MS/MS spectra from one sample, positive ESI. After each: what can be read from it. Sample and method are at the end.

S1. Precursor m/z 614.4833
614.4835 / 9999 precursor
597.4563 / 2778 C31H65O10+ (NH3 lost)
89.0598 / 1921 C4H9O2+
133.0860 / 1700 C6H13O3+
598.4579 / 1070
177.1128 / 651 C8H17O4+
357.2820 / 572
415.2546 / 351 C18H39O10+
85.1017 / 292 C6H13+
183.2108 / 277 C13H27+
358.2818 / 249
134.0901 / 243
325.1966 / 221
271.2659 / 220
315.2881 / 208
599.4576 / 208
113.1310 / 206
99.1175 / 202 C7H15+
221.1375 / 169 C10H21O5+
117.0906 / 165 C6H13O2+
178.1172 / 140
265.1652 / 137 C12H25O6+
Which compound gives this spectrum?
Tentatively CCCCCCCCCCCCCOCCOCCOCCOCCOCCOCCOCCOCCOCCO or a related isomer (C31H64O10, [M+NH4]+). Likely class: Organooxygen compounds. Elutes at 6.7 min.
Ranked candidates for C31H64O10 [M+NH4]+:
CCCCCCCCCCCCCOCCOCCOCCOCCOCCOCCOCCOCCOCCO: 0.37
CC(C)CCCCCCCCCCOCCOCCOCCOCCOCCOCCOCCOCCOCCO: 0.06
CCCCCCCCCCC(C)COCCOCCOCCOCCOCCOCCOCCOCCOCCO: 0.04
not listed: 0.53

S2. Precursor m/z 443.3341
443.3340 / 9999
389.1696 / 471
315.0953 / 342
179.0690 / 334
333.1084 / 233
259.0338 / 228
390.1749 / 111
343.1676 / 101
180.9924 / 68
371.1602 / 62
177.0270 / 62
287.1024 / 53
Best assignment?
Composition C23H48NaO6+; not identified further. Another ion of the same compound would help confirm this. Elutes at 6.6 min.

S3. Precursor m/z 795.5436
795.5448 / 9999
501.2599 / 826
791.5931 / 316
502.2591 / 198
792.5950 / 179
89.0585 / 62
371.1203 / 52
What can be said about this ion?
Ion formula probably C39H80NaO14+. Another ion of the same compound would help confirm this. Elutes at 6.6 min.

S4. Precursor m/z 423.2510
180.9901 / 9999 C4H6O6P+
237.0527 / 3549 C8H14O6P+
423.2509 / 3037 precursor
152.9949 / 2815 C3H6O5P+
367.1890 / 2705 C16H32O7P+ (C4H8 lost)
293.1151 / 2458 C12H22O6P+
199.0004 / 2257 C4H8O7P+
311.1260 / 1986 C12H24O7P+
162.9792 / 1921 C4H4O5P+
134.9846 / 1368 C3H4O4P+
349.1772 / 1169 C16H30O6P+ (C4H10O lost)
255.0632 / 483 C8H16O7P+
368.1905 / 443
239.1488 / 423
421.3522 / 410
133.0864 / 407 C6H13O3+
181.9944 / 351
294.1183 / 324
89.0594 / 306
312.1282 / 279
238.0551 / 271
350.1830 / 228
What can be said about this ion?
Likely dibutyl 2-dibutoxyphosphorylbutanedioate, CCCCOC(=O)CC(C(=O)OCCCC)P(=O)(OCCCC)OCCCC (C20H39O7P, [M+H]+). Elutes at 6.7 min.
Ranked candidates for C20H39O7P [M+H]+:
dibutyl 2-dibutoxyphosphorylbutanedioate, CCCCOC(=O)CC(C(=O)OCCCC)P(=O)(OCCCC)OCCCC: 0.76
not listed: 0.24

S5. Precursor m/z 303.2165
145.0858 / 9999 C7H13O3+
89.0235 / 8725 C3H5O3+
201.1479 / 1732 C11H21O3+
146.0894 / 964
202.1529 / 287
90.0253 / 256
219.1573 / 217
Identity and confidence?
Likely dibutyl 2-butoxybutanedioate, CCCCOC(=O)CC(OCCCC)C(=O)OCCCC (C16H30O5, [M+H]+). Elutes at 6.6 min.
Ranked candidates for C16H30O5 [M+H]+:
dibutyl 2-butoxybutanedioate, CCCCOC(=O)CC(OCCCC)C(=O)OCCCC: 0.72
bis(2-methylpropyl) 2-(2-methylpropoxy)butanedioate, CC(C)COC(=O)CC(OCC(C)C)C(=O)OCC(C)C: 0.03
not listed: 0.25

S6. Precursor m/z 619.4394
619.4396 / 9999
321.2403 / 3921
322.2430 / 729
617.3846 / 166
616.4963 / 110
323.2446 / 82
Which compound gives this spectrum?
Ion C31H64NaO10+, likely [M+Na]+ of C31H64O10; structure open. Likely class: Organooxygen compounds. Another ion of the same compound would help confirm this. Elutes at 6.5 min.

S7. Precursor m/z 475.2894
271.0811 / 9999
169.0139 / 6616 C7H5O5+
187.0244 / 6523 C7H7O6+
215.0186 / 5991 C8H7O7+
123.0068 / 5649
159.0291 / 5146 C6H7O5+
141.0182 / 4770 C6H5O4+
299.1521 / 3977
243.0838 / 1478
327.1469 / 1428
272.0847 / 1395
401.2213 / 1244
345.1502 / 793
197.0042 / 668
473.3153 / 635
216.0237 / 627
271.1630 / 576
373.2184 / 543
425.3488 / 526
244.0913 / 501
151.0001 / 485
225.0701 / 468
What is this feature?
Ion C24H43O9+, likely [M+H]+ of C24H42O9; structure open. A better scan would help confirm this. Elutes at 6.8 min.
Ranked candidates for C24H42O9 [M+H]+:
CCCCOC(=O)CC(C(=O)OCCCC)C(C(=O)OCCCC)C(O)C(=O)OCCCC (in silico): 0.10
not listed: 0.90

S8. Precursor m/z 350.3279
151.0965 / 9999 C6H15O4+
333.2995 / 6249 C19H41O4+ (NH3 lost)
89.0608 / 3618
152.1021 / 1468
85.1012 / 1308 C6H13+
133.0878 / 1171
99.1149 / 467
295.2669 / 444
141.1599 / 421
271.2549 / 406
183.2147 / 390
334.3055 / 337
149.1355 / 306
280.0937 / 291
289.2718 / 283
335.2696 / 275
246.8440 / 253
185.1202 / 237
199.1731 / 237
101.0595 / 229
107.0665 / 229
348.2917 / 229
What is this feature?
Ion formula probably C19H44NO4+. A better scan would help confirm this. Elutes at 6.8 min.
Ranked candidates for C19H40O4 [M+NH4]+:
2-[2-(2-tridecoxyethoxy)ethoxy]ethanol, CCCCCCCCCCCCCOCCOCCOCCO: 0.27
2-[2-[2-(11-methyldodecoxy)ethoxy]ethoxy]ethanol, CC(C)CCCCCCCCCCOCCOCCOCCO: 0.04
not listed: 0.69

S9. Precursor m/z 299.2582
299.2588 / 9999 precursor
141.1268 / 2328 C9H17O+
253.2520 / 2074 C17H33O+ (CH2O2 lost)
263.2372 / 2033 C18H31O+ (2 H2O lost)
281.2475 / 1466 C18H33O2+ (H2O lost)
123.1174 / 1254 C9H15+
97.1014 / 1211 C7H13+
245.2268 / 1166 C18H29+ (3 H2O lost)
111.1167 / 961 C8H15+
81.0708 / 955 C6H9+
109.1019 / 799 C8H13+
95.0855 / 666 C7H11+
83.0867 / 633
264.2425 / 512
107.0845 / 500
179.1427 / 499
235.2429 / 439 C17H31+ (CH2O2 + H2O lost)
142.1311 / 421
125.1336 / 398
246.2307 / 377
163.1486 / 363 C12H19+
282.2499 / 355
What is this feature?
Ion C18H35O3+, likely [M+H]+ of C18H34O3; structure open. Likely class: Fatty Acyls. Elutes at 6.6 min.
Ranked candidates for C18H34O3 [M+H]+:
10-Oxooctadecanoic acid, CCCCCCCCC(=O)CCCCCCCCC(=O)O: 0.26
FA 18:1+1O, CCCCCCCCC1OC1CCCCCCCC(=O)O: 0.05
not listed: 0.69

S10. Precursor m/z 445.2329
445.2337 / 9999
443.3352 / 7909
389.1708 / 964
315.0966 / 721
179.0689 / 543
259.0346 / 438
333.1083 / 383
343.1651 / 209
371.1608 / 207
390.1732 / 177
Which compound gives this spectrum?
Ion formula probably C20H39NaO7P+. Elutes at 6.7 min.

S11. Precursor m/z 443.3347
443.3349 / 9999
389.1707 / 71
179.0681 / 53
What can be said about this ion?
Composition C23H48NaO6+; not identified further. Another ion of the same compound would help confirm this. Elutes at 6.7 min.

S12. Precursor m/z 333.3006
151.0965 / 9999 C6H15O4+
89.0593 / 9081
149.0596 / 3066
133.0887 / 2981
85.1009 / 2132 C6H13+
333.2994 / 1442 precursor
95.0858 / 1236 C7H11+
152.0998 / 948
150.0620 / 820
121.1009 / 751 C9H13+
275.2415 / 683
295.2632 / 546
81.0698 / 523 C6H9+
151.1366 / 516
161.1299 / 516
135.1214 / 508
109.1000 / 501
125.1309 / 493
123.1159 / 485
183.2110 / 485 C13H27+
127.1528 / 432
240.2705 / 425
Which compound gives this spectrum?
Tentatively 2-[2-(2-tridecoxyethoxy)ethoxy]ethanol, CCCCCCCCCCCCCOCCOCCOCCO or a related isomer (C19H40O4, [M+H]+). Likely class: Organooxygen compounds. Elutes at 6.8 min.
Ranked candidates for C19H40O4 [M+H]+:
2-[2-(2-tridecoxyethoxy)ethoxy]ethanol, CCCCCCCCCCCCCOCCOCCOCCO: 0.41
not listed: 0.59

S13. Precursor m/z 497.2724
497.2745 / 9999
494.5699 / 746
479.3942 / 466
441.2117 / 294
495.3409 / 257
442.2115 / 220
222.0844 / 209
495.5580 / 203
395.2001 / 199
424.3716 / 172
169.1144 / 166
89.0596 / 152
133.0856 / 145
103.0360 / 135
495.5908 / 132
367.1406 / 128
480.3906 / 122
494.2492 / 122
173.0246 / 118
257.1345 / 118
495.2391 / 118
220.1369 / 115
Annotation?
Composition C24H42NaO9+; not identified further. Another ion of the same compound would help confirm this. Elutes at 6.9 min.

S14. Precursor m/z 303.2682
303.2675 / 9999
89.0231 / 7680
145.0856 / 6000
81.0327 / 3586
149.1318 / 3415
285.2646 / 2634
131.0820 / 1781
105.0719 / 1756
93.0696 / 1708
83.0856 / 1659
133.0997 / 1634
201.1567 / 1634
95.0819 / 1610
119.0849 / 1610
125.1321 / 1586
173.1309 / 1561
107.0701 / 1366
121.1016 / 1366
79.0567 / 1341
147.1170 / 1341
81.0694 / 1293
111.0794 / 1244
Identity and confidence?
Ion formula probably C21H35O+. Elutes at 6.7 min.

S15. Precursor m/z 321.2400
321.2401 / 9999 precursor
113.0603 / 3776 C6H9O2+
319.2628 / 1698
87.0445 / 1572 C4H7O2+
245.2269 / 864 C18H29+ (H5NaO3 lost)
121.0999 / 654
95.0851 / 572 C7H11+
81.0695 / 538 C6H9+
95.0477 / 484 C4H8NaO+
147.1160 / 460 C11H15+
133.1029 / 442
301.2527 / 430
145.1001 / 429
114.0632 / 410
107.0853 / 382 C8H11+
159.1182 / 371
283.2416 / 355
93.0710 / 340
135.1178 / 327 C10H15+
187.1495 / 299
246.2299 / 270
171.1158 / 258
What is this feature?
Ion formula probably C18H34NaO3+. A better scan would help confirm this. Elutes at 6.5 min.

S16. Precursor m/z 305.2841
305.2840 / 9999 precursor
287.2719 / 3252
95.0859 / 2362 C7H11+
121.1021 / 1830 C9H13+
135.1172 / 1813 C10H15+
133.1004 / 1227 C10H13+
107.0856 / 1222 C8H11+
145.0851 / 1214
89.0226 / 1168
81.0692 / 1081 C6H9+
175.1487 / 1048 C13H19+
109.1008 / 940 C8H13+
119.0859 / 894 C9H11+
93.0697 / 819 C7H9+
288.2744 / 748
105.0705 / 669 C8H9+
147.1170 / 636 C11H15+
205.1934 / 615
191.1788 / 570 C14H23+
79.0546 / 557 C6H7+
151.1480 / 532 C11H19+
163.1487 / 461 C12H19+
Best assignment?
Composition C21H37O+; not identified further. Elutes at 6.6 min.

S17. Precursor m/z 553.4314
553.4345 / 9999 precursor
133.0860 / 8627 C6H13O3+
89.0597 / 6220 C4H9O2+
371.2267 / 3779 C16H35O9+
177.1142 / 3454
183.2104 / 3008 C13H27+
271.2617 / 1952
221.1398 / 1460
85.1021 / 1417 C6H13+
265.1674 / 1013
99.1188 / 1000
372.2312 / 982
315.2869 / 951
227.2388 / 832
283.1709 / 826
87.0454 / 771
134.0878 / 684
316.2918 / 622
117.0922 / 578
327.2024 / 553 C14H31O8+
113.1325 / 534 C8H17+
135.1007 / 528 C6H15O3+
What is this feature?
Ion C29H61O9+, likely [M+H]+ of C29H60O9; structure open. Likely class: Organooxygen compounds. A better scan would help confirm this. Elutes at 6.8 min.
Ranked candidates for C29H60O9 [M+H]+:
CCCCCCCCCCCCCOCCOCCOCCOCCOCCOCCOCCOCCO: 0.25
not listed: 0.75

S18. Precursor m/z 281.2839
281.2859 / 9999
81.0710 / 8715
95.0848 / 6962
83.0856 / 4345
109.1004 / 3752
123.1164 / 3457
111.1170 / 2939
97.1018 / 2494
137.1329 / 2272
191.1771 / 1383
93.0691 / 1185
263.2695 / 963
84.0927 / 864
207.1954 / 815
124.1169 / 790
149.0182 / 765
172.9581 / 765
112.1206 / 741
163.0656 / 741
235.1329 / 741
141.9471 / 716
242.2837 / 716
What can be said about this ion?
Small ions: 137.1329 C10H17+, 123.1164 C9H15+, 111.1170 C8H15+, 97.1018 C7H13+, 83.0856 C6H11+. No formula scored well. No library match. Elutes at 6.9 min.

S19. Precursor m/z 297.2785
95.0852 / 9999 C7H11+
261.2577 / 9945 C19H33+ (2 H2O lost)
297.2803 / 8593 precursor
121.1004 / 7070 C9H13+
81.0702 / 6186 C6H9+
135.1163 / 4399 C10H15+
149.1318 / 3940 C11H17+
279.2693 / 3130 C19H35O+ (H2O lost)
279.2333 / 3098
123.1134 / 3003
109.1017 / 2971 C8H13+
83.0848 / 2917 C6H11+
87.0438 / 2715 C4H7O2+
97.1011 / 2610 C7H13+
262.2589 / 2396
169.1211 / 2364
101.0610 / 2002
111.1168 / 1896 C8H15+
151.1475 / 1533 C11H19+
85.1017 / 1481 C6H13+
107.0862 / 1363 C8H11+
79.0548 / 1352 C6H7+
Which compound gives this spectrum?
Ion C19H37O2+, likely [M+H]+ of C19H36O2; structure open. Elutes at 6.4 min.

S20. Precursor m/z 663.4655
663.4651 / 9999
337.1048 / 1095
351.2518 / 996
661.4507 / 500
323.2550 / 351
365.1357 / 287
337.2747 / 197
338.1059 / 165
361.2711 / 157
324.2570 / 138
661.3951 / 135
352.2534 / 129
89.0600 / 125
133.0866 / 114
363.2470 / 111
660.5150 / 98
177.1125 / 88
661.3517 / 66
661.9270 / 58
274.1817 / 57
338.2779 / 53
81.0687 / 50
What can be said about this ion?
Ion formula probably C33H68NaO11+. Another ion of the same compound would help confirm this. Elutes at 6.4 min.

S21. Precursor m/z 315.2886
149.0593 / 9999
95.0851 / 4628 C7H11+
261.2585 / 4250 C19H33+ (3 H2O lost)
81.0695 / 2942 C6H9+
109.1006 / 2925 C8H13+
121.1012 / 2512 C9H13+
135.1165 / 2407 C10H15+
297.2800 / 1899 C19H37O2+ (H2O lost)
83.0856 / 1743 C6H11+
123.1172 / 1691 C9H15+
97.1013 / 1586 C7H13+
279.2656 / 1556
262.2600 / 1265
137.1339 / 1091
105.0344 / 930
165.1636 / 795 C12H21+
93.0692 / 765 C7H9+
151.1482 / 752 C11H19+
111.1163 / 717 C8H15+
150.0630 / 678
97.0658 / 665 C6H9O+
149.1333 / 648 C11H17+
Which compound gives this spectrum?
Ion C19H39O3+, likely [M+H]+ of C19H38O3; structure open. Elutes at 6.4 min.

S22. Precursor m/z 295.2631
295.2635 / 9999 precursor
113.0601 / 9159 C6H9O2+
95.0487 / 1123 C6H7O+
114.0631 / 553
87.0441 / 544 C4H7O2+
95.0843 / 203
141.0843 / 188
123.1209 / 185
Best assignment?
Ion formula probably C19H35O2+. A better scan would help confirm this. Elutes at 6.8 min.
Ranked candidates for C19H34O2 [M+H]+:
tridecyl (E)-3-cyclopropylprop-2-enoate, CCCCCCCCCCCCCOC(=O)C=CC1CC1: 0.07
tridecyl (2E,4E)-hexa-2,4-dienoate, CC=CC=CC(=O)OCCCCCCCCCCCCC: 0.07
propan-2-yl 3,7,10,11-tetramethyldodeca-2,4-dienoate, CC(C=CCC(C)CCC(C)C(C)C)=CC(=O)OC(C)C: 0.04
2-methylpropyl (2E,4E)-3,7,11-trimethyldodeca-2,4-dienoate, CC(C=CCC(C)CCCC(C)C)=CC(=O)OCC(C)C: 0.04
propan-2-yl 3,7,12-trimethyltrideca-2,4-dienoate, CC(C=CCC(C)CCCCC(C)C)=CC(=O)OC(C)C: 0.03
not listed: 0.75

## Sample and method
Organism: Homo sapiens
Mass spectrometer: maXis
Study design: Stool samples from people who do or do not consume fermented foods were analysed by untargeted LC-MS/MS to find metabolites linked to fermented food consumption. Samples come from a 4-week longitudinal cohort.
Run details: material: feces
Dataset: Danone fermentation study
Repository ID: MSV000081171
